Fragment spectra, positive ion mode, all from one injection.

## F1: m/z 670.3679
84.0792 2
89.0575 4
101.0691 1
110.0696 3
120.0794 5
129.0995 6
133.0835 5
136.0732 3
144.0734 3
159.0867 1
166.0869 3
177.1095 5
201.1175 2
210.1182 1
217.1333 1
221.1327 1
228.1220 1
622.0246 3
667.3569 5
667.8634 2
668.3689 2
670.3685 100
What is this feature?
Fragments with one fitting formula: 101.0691 C4H9N2O+, 84.0792 C5H10N+. Observed at 4.1 min.

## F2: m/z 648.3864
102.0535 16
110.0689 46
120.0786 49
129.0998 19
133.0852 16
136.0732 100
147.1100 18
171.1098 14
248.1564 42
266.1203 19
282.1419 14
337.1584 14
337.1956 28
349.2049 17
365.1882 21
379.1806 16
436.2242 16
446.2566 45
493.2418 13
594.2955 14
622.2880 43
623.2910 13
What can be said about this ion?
Fragments with one fitting formula: 102.0535 C4H8NO2+. Observed at 4.1 min.

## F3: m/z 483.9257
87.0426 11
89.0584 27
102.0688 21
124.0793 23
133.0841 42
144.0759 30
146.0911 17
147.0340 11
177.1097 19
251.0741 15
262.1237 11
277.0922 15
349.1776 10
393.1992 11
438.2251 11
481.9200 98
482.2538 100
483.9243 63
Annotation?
Fragments with one fitting formula: 89.0584 C4H9O2+, 87.0426 C4H7O2+. Observed at 4.1 min.

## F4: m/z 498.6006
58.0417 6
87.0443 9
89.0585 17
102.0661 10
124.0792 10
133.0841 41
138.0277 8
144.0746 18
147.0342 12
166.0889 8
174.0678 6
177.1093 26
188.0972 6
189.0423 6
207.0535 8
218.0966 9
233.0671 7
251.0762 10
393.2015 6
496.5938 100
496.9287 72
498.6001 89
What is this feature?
Fragments with one fitting formula: 144.0746 C5H10N3O2+, 138.0277 C5H4N3O2+, 89.0585 C4H9O2+, 87.0443 C4H7O2+. Observed at 4.2 min.

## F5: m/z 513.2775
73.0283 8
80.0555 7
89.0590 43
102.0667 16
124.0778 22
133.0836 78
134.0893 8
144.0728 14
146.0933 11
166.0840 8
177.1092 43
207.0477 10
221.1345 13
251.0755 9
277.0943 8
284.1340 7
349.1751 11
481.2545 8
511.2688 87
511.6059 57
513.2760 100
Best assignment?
Fragments with one fitting formula: 89.0590 C4H9O2+, 73.0283 C3H5O2+. Observed at 4.2 min.

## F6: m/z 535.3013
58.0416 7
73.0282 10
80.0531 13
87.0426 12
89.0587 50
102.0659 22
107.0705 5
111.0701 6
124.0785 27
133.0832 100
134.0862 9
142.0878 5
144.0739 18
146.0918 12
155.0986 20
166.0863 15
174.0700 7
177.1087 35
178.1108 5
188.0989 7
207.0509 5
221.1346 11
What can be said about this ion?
Fragments with one fitting formula: 89.0587 C4H9O2+, 87.0426 C4H7O2+, 73.0282 C3H5O2+. Observed at 4.3 min.

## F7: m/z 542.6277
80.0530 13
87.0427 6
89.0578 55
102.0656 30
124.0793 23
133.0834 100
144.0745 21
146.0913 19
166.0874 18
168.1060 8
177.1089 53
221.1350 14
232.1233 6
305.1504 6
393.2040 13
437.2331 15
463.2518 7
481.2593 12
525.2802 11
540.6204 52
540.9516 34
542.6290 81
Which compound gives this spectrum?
Fragments with one fitting formula: 89.0578 C4H9O2+, 87.0427 C4H7O2+. Observed at 4.3 min.

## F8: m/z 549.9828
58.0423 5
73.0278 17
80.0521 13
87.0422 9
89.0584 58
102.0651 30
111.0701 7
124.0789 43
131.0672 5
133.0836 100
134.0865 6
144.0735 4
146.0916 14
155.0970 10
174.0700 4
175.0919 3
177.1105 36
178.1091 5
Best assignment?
Fragments with one fitting formula: 89.0584 C4H9O2+, 87.0422 C4H7O2+, 73.0278 C3H5O2+. Observed at 4.3 min.

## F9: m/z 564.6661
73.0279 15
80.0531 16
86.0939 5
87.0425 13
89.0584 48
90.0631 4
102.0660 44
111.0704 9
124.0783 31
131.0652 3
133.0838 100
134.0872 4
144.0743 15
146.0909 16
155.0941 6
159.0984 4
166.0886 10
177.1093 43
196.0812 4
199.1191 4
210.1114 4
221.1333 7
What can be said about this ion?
Fragments with one fitting formula: 89.0584 C4H9O2+, 87.0425 C4H7O2+, 73.0279 C3H5O2+. Observed at 4.3 min.

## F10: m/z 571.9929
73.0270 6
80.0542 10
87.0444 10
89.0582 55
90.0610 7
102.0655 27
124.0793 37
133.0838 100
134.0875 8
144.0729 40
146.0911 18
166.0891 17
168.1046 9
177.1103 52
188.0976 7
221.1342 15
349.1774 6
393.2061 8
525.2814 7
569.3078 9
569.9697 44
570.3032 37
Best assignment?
Fragments with one fitting formula: 89.0582 C4H9O2+, 87.0444 C4H7O2+, 73.0270 C3H5O2+. Observed at 4.3 min.

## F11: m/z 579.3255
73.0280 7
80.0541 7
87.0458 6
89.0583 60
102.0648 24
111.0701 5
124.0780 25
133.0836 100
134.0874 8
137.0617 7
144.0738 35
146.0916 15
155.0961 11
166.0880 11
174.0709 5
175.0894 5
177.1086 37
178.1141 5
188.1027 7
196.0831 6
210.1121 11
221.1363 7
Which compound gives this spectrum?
Fragments with one fitting formula: 89.0583 C4H9O2+, 87.0458 C4H7O2+, 73.0280 C3H5O2+. Observed at 4.3 min.

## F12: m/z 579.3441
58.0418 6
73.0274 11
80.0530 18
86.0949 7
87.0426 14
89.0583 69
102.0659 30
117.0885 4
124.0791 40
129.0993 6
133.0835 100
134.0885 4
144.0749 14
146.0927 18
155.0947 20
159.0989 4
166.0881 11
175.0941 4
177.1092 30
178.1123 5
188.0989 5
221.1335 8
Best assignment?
Fragments with one fitting formula: 144.0749 C5H10N3O2+, 89.0583 C4H9O2+, 87.0426 C4H7O2+, 86.0949 C5H12N+, 73.0274 C3H5O2+. Observed at 4.3 min.

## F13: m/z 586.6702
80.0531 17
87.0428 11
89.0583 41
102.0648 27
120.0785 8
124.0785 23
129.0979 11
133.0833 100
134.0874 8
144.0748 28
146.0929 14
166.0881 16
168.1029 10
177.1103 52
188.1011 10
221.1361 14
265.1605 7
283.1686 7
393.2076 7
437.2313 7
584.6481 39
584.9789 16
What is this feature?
Fragments with one fitting formula: 144.0748 C5H10N3O2+, 89.0583 C4H9O2+, 87.0428 C4H7O2+. Observed at 4.3 min.

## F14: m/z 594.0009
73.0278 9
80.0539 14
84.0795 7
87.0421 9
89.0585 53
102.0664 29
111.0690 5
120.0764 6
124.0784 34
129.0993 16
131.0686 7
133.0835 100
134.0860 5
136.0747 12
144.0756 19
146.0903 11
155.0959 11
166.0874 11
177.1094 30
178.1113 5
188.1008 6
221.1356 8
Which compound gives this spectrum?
Fragments with one fitting formula: 89.0585 C4H9O2+, 87.0421 C4H7O2+, 84.0795 C5H10N+, 73.0278 C3H5O2+. Observed at 4.3 min.

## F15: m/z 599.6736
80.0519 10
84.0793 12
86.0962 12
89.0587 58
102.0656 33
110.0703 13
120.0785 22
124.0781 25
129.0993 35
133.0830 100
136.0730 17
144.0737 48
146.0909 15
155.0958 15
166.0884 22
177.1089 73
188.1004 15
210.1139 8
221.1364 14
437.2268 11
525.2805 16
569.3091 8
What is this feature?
Fragments with one fitting formula: 89.0587 C4H9O2+, 86.0962 C5H12N+, 84.0793 C5H10N+. Observed at 4.3 min.

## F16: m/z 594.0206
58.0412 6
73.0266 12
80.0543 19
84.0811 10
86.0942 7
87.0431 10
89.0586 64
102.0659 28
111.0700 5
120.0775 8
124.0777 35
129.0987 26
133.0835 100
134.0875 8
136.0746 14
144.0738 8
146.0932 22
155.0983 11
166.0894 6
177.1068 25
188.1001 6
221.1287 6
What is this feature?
Fragments with one fitting formula: 89.0586 C4H9O2+, 87.0431 C4H7O2+, 84.0811 C5H10N+, 73.0266 C3H5O2+. Observed at 4.4 min.

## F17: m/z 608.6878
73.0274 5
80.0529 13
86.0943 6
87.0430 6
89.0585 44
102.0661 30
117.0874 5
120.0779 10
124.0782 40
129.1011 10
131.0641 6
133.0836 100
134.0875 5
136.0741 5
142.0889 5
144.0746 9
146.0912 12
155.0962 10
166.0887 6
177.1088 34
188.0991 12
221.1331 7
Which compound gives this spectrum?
Fragments with one fitting formula: 144.0746 C5H10N3O2+, 89.0585 C4H9O2+, 87.0430 C4H7O2+. Observed at 4.4 min.

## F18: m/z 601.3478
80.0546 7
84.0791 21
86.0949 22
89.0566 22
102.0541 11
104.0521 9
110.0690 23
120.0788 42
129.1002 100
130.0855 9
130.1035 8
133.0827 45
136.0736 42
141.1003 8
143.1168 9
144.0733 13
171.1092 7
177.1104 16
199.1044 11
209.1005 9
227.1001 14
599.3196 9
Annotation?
Fragments with one fitting formula: 102.0541 C4H8NO2+, 86.0949 C5H12N+, 84.0791 C5H10N+. Observed at 4.4 min.

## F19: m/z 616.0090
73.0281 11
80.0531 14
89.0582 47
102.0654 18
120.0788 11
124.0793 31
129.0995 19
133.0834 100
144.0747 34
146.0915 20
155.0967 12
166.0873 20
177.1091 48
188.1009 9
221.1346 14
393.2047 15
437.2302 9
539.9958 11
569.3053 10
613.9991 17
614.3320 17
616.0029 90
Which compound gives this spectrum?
Fragments with one fitting formula: 144.0747 C5H10N3O2+, 89.0582 C4H9O2+, 73.0281 C3H5O2+. Observed at 4.4 min.

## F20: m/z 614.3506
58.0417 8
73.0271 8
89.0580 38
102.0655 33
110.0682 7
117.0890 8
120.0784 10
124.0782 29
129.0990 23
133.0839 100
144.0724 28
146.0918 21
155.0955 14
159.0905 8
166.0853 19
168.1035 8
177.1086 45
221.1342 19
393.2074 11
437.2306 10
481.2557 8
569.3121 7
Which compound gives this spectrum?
Fragments with one fitting formula: 89.0580 C4H9O2+, 73.0271 C3H5O2+. Observed at 4.4 min.

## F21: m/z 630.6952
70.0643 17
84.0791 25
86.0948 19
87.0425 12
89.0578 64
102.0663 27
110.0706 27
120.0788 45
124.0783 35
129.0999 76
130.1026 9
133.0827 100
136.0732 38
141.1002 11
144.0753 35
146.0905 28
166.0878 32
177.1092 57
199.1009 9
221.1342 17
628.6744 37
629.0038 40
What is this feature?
Fragments with one fitting formula: 89.0578 C4H9O2+, 87.0425 C4H7O2+, 86.0948 C5H12N+, 84.0791 C5H10N+, 70.0643 C4H8N+. Observed at 4.4 min.

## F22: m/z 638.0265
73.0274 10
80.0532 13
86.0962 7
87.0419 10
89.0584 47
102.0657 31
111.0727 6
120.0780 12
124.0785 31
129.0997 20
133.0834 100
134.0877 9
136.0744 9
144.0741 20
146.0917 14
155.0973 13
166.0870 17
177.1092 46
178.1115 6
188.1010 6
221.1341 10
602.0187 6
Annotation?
Fragments with one fitting formula: 89.0584 C4H9O2+, 86.0962 C5H12N+, 73.0274 C3H5O2+. Observed at 4.4 min.

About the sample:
Species: Homo sapiens
Instrument: impact
Study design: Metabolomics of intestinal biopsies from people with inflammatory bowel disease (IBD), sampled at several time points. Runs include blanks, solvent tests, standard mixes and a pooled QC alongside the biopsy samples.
Sample: material: intestinal biopsy; clinical group: inflammatory bowel disease
